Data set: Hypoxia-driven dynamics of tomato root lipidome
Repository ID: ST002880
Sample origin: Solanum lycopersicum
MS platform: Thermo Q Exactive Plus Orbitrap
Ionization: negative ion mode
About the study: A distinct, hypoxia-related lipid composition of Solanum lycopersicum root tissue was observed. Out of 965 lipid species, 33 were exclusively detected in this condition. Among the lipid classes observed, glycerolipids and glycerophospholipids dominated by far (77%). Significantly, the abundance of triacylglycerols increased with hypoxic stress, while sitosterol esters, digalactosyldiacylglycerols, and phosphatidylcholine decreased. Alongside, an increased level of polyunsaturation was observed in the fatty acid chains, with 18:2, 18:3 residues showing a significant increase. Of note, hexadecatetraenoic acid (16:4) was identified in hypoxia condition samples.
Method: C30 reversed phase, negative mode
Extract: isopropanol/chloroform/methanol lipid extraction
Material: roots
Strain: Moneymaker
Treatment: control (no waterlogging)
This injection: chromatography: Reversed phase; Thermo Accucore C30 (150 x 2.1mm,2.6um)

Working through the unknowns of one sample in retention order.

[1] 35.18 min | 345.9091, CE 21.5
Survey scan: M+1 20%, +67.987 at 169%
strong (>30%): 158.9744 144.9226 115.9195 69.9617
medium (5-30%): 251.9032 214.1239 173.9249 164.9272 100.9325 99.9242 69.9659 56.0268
Reads as inorganic or metal-containing ion.

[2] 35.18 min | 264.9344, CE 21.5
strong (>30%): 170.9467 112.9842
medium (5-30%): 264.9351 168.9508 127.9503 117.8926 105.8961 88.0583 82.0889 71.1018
Reads as inorganic or metal-containing ion.

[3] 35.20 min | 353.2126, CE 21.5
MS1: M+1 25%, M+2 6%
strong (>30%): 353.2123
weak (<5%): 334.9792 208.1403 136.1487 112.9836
Ion formula probably C23H29O3-. This scan alone may not settle the call.

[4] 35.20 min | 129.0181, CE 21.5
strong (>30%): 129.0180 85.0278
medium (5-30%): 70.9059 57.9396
Reads as inorganic or metal-containing ion. This scan alone may not settle the call. The spectrum may be mixed.

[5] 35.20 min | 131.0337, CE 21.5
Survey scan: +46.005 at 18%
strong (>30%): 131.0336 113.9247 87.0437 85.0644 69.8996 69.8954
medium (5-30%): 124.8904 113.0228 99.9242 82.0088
Neutral losses: H2O to 113.0228, CO2 to 87.0437.

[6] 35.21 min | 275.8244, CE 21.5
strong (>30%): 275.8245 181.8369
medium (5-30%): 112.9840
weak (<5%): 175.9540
Reads as inorganic or metal-containing ion. This scan alone may not settle the call.

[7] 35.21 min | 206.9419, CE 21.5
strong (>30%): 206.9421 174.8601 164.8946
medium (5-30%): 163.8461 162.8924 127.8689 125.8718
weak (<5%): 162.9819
Reads as inorganic or metal-containing ion. The spectrum may be mixed.

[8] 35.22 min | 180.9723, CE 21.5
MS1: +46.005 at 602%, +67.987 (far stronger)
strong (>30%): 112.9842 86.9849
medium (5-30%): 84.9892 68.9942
Reads as inorganic or metal-containing ion.

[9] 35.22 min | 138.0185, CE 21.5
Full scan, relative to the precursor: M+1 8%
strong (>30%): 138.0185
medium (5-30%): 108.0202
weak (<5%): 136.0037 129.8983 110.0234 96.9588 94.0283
Reads as inorganic or metal-containing ion. This scan alone may not settle the call.

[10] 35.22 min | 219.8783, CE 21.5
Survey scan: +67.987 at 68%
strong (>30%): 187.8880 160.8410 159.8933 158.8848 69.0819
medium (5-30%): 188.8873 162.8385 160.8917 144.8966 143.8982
Reads as inorganic or metal-containing ion.

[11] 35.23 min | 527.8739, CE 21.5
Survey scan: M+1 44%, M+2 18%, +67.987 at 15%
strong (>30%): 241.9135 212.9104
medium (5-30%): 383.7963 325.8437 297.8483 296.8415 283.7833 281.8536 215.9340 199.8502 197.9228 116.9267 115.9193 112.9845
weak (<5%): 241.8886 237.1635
Reads as inorganic or metal-containing ion.

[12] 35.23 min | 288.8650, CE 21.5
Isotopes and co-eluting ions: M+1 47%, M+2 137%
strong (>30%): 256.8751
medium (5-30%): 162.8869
Reads as inorganic or metal-containing ion. This scan alone may not settle the call.

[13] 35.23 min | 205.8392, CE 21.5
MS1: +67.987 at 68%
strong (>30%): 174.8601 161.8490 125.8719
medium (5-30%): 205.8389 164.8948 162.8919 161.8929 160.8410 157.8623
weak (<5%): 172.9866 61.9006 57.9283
Reads as inorganic or metal-containing ion.

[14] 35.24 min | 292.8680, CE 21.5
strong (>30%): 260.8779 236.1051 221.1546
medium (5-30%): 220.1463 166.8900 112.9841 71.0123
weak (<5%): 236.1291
Reads as inorganic or metal-containing ion. This scan alone may not settle the call. The spectrum may be mixed.

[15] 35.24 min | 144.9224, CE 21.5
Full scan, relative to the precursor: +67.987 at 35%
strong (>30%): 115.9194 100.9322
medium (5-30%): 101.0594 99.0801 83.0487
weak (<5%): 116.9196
Reads as inorganic or metal-containing ion.

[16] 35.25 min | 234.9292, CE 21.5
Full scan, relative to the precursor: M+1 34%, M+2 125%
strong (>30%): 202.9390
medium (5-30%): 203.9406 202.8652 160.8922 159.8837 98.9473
Reads as inorganic or metal-containing ion.

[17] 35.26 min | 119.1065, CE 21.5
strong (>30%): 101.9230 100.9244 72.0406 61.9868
Reads as inorganic or metal-containing ion. This scan alone may not settle the call. The spectrum may be mixed.

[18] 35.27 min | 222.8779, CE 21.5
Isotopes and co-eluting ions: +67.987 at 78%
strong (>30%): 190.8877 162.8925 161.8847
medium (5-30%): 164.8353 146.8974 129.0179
Reads as inorganic or metal-containing ion.

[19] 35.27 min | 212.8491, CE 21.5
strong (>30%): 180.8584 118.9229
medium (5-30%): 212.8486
Reads as inorganic or metal-containing ion. The spectrum may be mixed.

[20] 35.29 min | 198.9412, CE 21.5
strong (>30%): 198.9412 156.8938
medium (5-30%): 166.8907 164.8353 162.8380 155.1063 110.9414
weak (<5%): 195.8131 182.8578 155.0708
Reads as inorganic or metal-containing ion. The spectrum may be mixed.

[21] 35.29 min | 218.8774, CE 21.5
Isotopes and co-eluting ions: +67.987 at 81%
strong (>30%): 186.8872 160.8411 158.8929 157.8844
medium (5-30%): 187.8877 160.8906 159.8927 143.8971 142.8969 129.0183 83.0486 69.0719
Reads as inorganic or metal-containing ion.

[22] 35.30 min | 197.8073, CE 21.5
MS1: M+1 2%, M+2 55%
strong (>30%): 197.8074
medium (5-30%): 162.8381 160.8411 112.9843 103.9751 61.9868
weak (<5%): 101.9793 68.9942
Reads as inorganic or metal-containing ion.
